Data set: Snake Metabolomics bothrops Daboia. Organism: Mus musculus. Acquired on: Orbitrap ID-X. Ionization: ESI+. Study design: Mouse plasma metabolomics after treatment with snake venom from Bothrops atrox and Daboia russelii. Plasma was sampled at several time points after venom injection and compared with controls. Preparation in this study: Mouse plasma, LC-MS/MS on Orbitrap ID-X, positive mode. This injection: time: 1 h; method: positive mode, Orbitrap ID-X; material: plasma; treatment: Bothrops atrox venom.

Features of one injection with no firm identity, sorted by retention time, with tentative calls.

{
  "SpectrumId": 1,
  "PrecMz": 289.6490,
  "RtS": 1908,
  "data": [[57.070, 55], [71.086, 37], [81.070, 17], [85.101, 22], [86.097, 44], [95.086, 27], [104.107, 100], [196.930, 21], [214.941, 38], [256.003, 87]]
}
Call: Formula: undetermined. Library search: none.

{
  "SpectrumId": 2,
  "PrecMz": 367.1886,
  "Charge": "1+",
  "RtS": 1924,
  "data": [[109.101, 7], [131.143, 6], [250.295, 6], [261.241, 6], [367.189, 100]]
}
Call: Tentative composition C21H28NaO4+. Confidence 0.57.

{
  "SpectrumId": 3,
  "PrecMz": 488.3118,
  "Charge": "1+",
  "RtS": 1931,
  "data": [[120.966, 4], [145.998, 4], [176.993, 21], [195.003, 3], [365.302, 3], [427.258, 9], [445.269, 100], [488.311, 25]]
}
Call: Probably LPE O-18:1, C23H48NO6P, as [M+Na]+. Confidence 0.72.
